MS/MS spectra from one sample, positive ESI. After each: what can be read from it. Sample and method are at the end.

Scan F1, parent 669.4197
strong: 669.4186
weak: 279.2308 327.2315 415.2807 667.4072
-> Best ion formula, uncertain: C34H62NaO11+. This ion alone may not settle the call. (p = 0.55). Eluted at 507 s.
Peaks:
669.4186 = C34H62NaO11+ (precursor)
415.2807 = C24H40NaO4+

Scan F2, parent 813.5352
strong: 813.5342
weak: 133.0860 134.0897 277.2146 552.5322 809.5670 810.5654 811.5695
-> The ion is C42H78NaO13+. This ion alone may not settle the call. Eluted at 463 s.

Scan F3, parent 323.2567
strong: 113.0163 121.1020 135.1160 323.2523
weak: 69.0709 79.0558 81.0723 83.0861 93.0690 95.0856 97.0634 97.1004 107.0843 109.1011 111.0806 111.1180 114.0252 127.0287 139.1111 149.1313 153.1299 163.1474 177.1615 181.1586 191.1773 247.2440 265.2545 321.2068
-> Low-mass fragments fit 121.1020 C9H13+, 109.1011 C8H13+, 97.1004 C7H13+, 95.0856 C7H11+, 83.0861 C6H11+, 69.0709 C5H9+. Eluted at 423 s.

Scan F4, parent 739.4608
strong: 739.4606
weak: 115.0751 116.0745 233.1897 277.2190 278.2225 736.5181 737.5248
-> Tentatively CCCCCCCCc1ccc(OCCOCCOCCOCCOCCOCCOCCOCCOCCOCCOC(=O)CCC)cc1 (C38H68O12, [M+Na]+). This ion alone may not settle the call. (p = 0.55). Eluted at 457 s.
Peaks:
739.4606 = C38H68NaO12+ (precursor)
233.1897 = C16H25O+
115.0751 = C6H11O2+

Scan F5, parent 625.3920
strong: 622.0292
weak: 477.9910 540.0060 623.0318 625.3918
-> The ion is C32H58NaO10+. This ion alone may not settle the call. Much of the strong signal is not assigned to this ion. Eluted at 497 s.

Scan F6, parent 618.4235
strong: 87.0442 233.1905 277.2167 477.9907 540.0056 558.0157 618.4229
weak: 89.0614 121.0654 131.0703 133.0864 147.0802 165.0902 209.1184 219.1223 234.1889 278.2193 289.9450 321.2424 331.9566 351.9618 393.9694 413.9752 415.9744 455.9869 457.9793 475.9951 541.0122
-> The ion is C32H60NO10+. (p = 0.91). Eluted at 431 s.
Peaks:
618.4229 = C32H60NO10+ (precursor)
321.2424 = C20H33O3+
277.2167 = C18H29O2+
233.1905 = C16H25O+
219.1223 = C10H19O5+
209.1184 = C12H17O3+
165.0902 = C10H13O2+
147.0802 = C10H11O+
133.0864 = C6H13O3+
131.0703 = C6H11O3+
121.0654 = C8H9O+
87.0442 = C4H7O2+

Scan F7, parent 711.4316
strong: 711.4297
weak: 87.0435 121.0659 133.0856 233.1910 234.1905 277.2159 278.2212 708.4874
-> Best ion formula, uncertain: C36H64NaO12+. (p = 0.59). Eluted at 430 s.
Peaks:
711.4297 = C36H64NaO12+ (precursor)
277.2159 = C18H29O2+
233.1910 = C16H25O+
133.0856 = C6H13O3+
87.0435 = C4H7O2+
Possible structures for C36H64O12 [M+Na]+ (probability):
41% CCCCCCCCc1ccc(OCCOCCOCCOCCOCCOCCOCCOCCOCCOCCOC(C)=O)cc1
59% none of these

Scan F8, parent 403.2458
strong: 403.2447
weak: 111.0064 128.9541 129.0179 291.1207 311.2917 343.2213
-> Best ion formula, uncertain: C22H36NaO5+. (p = 0.83). Eluted at 439 s.
Peaks:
403.2447 = C22H36NaO5+ (precursor)
343.2213 = C20H32NaO3+ (loss of C2H4O2)
291.1207 = C14H20NaO5+ (loss of C8H16)
129.0179 = C5H5O4+
111.0064 = C5H3O3+
Possible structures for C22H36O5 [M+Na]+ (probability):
11% C=C1CCC(C(C)C)C2C1C1CC(C)(O)C(OC(C)=O)CCC(C)(O)C2O1
5% simplexin S, C=C1CC2OC(C3C(C(C)C)CCC(C)(OC(C)=O)C23)C(C)(O)CCC1O
4% CC(=O)OC1(C)CCC(C(C)C)C2C3OC(CC(C)C4(O)CCC3(C)O4)C21 (in silico)
3% CC(=O)OC1(C)CC(O)C(C(C)C)C2C3OC(CC(C)C4CCC3(C)O4)C21 (in silico)
77% none of these

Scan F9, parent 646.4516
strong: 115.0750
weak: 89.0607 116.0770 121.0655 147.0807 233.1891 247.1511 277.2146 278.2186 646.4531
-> Tentatively CCCCCCCCc1ccc(OCCOCCOCCOCCOCCOCCOCCOCCOC(=O)CCC)cc1 (C34H60O10, [M+NH4]+). Class: Benzene and substituted derivatives. (p = 0.69). Eluted at 462 s.
Peaks:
646.4531 = C34H64NO10+ (precursor)
277.2146 = C18H29O2+
233.1891 = C16H25O+
147.0807 = C10H11O+
121.0655 = C8H9O+
115.0750 = C6H11O2+
Possible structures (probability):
69% CCCCCCCCc1ccc(OCCOCCOCCOCCOCCOCCOCCOCCOC(=O)CCC)cc1 as [M+NH4]+
5% CCCCCCCCc1ccc(OCCOCCOCCOCCOCCOCCOCCOCCOCCOCCN)cc1 as [M+H]+
5% C=COCCOCCOCCOCCOCCOCCOCCOCCOCCOc1ccc(CCCCCCCC)cc1 as [M+NH4]+
21% none of these

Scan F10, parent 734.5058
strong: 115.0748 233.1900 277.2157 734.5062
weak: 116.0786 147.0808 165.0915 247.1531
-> Tentatively CCCCCCCCc1ccc(OCCOCCOCCOCCOCCOCCOCCOCCOCCOCCOC(=O)CCC)cc1 (C38H68O12, [M+NH4]+). Class: Phenol ethers. (p = 0.60). Eluted at 457 s.
Peaks:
734.5062 = C38H72NO12+ (precursor)
277.2157 = C18H29O2+
247.1531 = C12H23O5+
233.1900 = C16H25O+
165.0915 = C10H13O2+
147.0808 = C10H11O+
115.0748 = C6H11O2+
Possible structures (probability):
60% CCCCCCCCc1ccc(OCCOCCOCCOCCOCCOCCOCCOCCOCCOCCOC(=O)CCC)cc1 as [M+NH4]+
5% C=COCCOCCOCCOCCOCCOCCOCCOCCOCCOCCOCCOc1ccc(CCCCCCCC)cc1 as [M+NH4]+
4% CCCCCCCCc1ccc(OCCOCCOCCOCCOCCOCCOCCOCCOCCOCCOCCOCCN)cc1 as [M+H]+
3% CCCC(=O)OCCOCCOCCOCCOCCOCCOCCOCCOCCOCCOc1ccc(C(C)(C)CC(C)(C)C)cc1 as [M+NH4]+ (in silico)
28% none of these

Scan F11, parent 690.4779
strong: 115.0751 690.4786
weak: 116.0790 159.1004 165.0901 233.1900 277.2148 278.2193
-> Tentatively CCCCCCCCc1ccc(OCCOCCOCCOCCOCCOCCOCCOCCOCCOC(=O)CCC)cc1 (C36H64O11, [M+NH4]+). (p = 0.62). Eluted at 457 s.
Peaks:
690.4786 = C36H68NO11+ (precursor)
277.2148 = C18H29O2+
233.1900 = C16H25O+
165.0901 = C10H13O2+
159.1004 = C8H15O3+
115.0751 = C6H11O2+
Possible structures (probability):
62% CCCCCCCCc1ccc(OCCOCCOCCOCCOCCOCCOCCOCCOCCOC(=O)CCC)cc1 as [M+NH4]+
6% C=COCCOCCOCCOCCOCCOCCOCCOCCOCCOCCOc1ccc(CCCCCCCC)cc1 as [M+NH4]+
5% CCCCCCCCc1ccc(OCCOCCOCCOCCOCCOCCOCCOCCOCCOCCOCCN)cc1 as [M+H]+
27% none of these

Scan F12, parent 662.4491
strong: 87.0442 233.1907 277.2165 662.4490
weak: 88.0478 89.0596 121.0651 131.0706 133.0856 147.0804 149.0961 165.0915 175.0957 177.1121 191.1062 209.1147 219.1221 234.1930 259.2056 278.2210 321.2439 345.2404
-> [M+NH4]+ of C34H60O11; a weak lead is CCCCCCCCc1ccc(OCCOCCOCCOCCOCCOCCOCCOCCOCCOC(C)=O)cc1 or something close to it. A better scan would help confirm this. (p = 0.51). Eluted at 429 s.
Peaks:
662.4490 = C34H64NO11+ (precursor)
345.2404 = C22H33O3+
277.2165 = C18H29O2+
259.2056 = C18H27O+
233.1907 = C16H25O+
219.1221 = C10H19O5+
191.1062 = C12H15O2+
177.1121 = C8H17O4+
175.0957 = C8H15O4+
165.0915 = C10H13O2+
149.0961 = C10H13O+
147.0804 = C10H11O+
133.0856 = C6H13O3+
131.0706 = C6H11O3+
121.0651 = C8H9O+
89.0596 = C4H9O2+
87.0442 = C4H7O2+
Possible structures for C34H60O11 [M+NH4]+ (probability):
20% CCCCCCCCc1ccc(OCCOCCOCCOCCOCCOCCOCCOCCOCCOC(C)=O)cc1
5% CC(=O)OCCOCCOCCOCCOCCOCCOCCOCCOCCOc1ccc(C(C)(C)CC(C)(C)C)cc1 (in silico)
75% none of these

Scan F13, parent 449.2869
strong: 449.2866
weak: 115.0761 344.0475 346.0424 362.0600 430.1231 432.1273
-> Best ion formula, uncertain: C24H42NaO6+. This ion alone may not settle the call. Eluted at 472 s.

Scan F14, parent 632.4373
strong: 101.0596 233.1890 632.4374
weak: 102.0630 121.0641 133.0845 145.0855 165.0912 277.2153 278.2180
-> [M+NH4]+ of C33H58O10; a weak lead is CCCCCCCCc1ccc(OCCOCCOCCOCCOCCOCCOCCOCCC(=O)OCC)cc1 or something close to it. (p = 0.51). Eluted at 445 s.
Peaks:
632.4374 = C33H62NO10+ (precursor)
277.2153 = C18H29O2+
233.1890 = C16H25O+
165.0912 = C10H13O2+
145.0855 = C7H13O3+
133.0845 = C6H13O3+
121.0641 = C8H9O+
101.0596 = C5H9O2+
Possible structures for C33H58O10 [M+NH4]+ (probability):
8% CCC(=O)OCCOCCOCCOCCOCCOCCOCCOCCOc1ccc(C(C)(C)CC(C)(C)C)cc1 (in silico)
3% CCCCCCCCc1ccc(OCCOCCOCCOCCOCCOCCOCCOCCC(=O)OCC)cc1
89% none of these

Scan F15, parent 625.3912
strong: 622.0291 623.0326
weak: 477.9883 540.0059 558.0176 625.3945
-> Best ion formula, uncertain: C32H58NaO10+. This ion alone may not settle the call. Much of the strong signal is not assigned to this ion. Eluted at 495 s.

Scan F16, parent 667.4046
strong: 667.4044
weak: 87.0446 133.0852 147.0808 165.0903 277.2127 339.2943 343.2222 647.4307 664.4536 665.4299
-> [M+Na]+ of C34H60O11; a weak lead is CCCCCCCCc1ccc(OCCOCCOCCOCCOCCOCCOCCOCCOCCOC(C)=O)cc1 or something close to it. This ion alone may not settle the call. (p = 0.51). Eluted at 431 s.
Peaks:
667.4044 = C34H60NaO11+ (precursor)
343.2222 = C20H32NaO3+
277.2127 = C16H30NaO2+
165.0903 = C10H13O2+
147.0808 = C10H11O+
133.0852 = C6H13O3+
87.0446 = C4H7O2+

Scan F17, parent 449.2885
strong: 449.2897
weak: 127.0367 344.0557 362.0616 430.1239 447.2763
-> Best ion formula, uncertain: C24H42NaO6+. This ion alone may not settle the call. Eluted at 477 s.

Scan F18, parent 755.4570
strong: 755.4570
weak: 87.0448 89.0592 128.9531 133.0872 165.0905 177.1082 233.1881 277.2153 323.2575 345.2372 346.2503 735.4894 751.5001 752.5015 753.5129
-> C38H68NaO13+; most likely C38H68O13 as [M+Na]+. No structure assigned. This ion alone may not settle the call. (p = 0.87). Eluted at 428 s.
Peaks:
755.4570 = C38H68NaO13+ (precursor)
346.2503 = C22H34O3+•
345.2372 = C20H34NaO3+
165.0905 = C10H13O2+
89.0592 = C4H9O2+
87.0448 = C4H7O2+

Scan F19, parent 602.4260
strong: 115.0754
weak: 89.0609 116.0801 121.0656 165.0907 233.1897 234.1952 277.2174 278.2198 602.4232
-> Tentatively CCCCCCCCc1ccc(OCCOCCOCCOCCOCCOCCOCCOC(=O)CCC)cc1 (C32H56O9, [M+NH4]+). (p = 0.60). Eluted at 464 s.
Peaks:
602.4232 = C32H60NO9+ (precursor)
277.2174 = C18H29O2+
233.1897 = C16H25O+
165.0907 = C10H13O2+
121.0656 = C8H9O+
115.0754 = C6H11O2+
Possible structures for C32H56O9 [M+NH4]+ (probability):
60% CCCCCCCCc1ccc(OCCOCCOCCOCCOCCOCCOCCOC(=O)CCC)cc1
4% C=COCCOCCOCCOCCOCCOCCOCCOCCOc1ccc(CCCCCCCC)cc1
36% none of these

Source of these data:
Organism: Homo sapiens
Instrument: maXis
Preparation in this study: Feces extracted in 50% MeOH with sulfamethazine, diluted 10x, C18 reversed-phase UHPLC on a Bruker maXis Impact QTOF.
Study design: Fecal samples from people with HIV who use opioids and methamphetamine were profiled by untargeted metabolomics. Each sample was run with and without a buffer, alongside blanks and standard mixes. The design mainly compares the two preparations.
Sample: treatment: with buffer; clinical group: HIV infection with opioid and methamphetamine addiction; extract: 50% methanol; material: feces; method: C18 RP-UHPLC, Bruker maXis Impact
Study: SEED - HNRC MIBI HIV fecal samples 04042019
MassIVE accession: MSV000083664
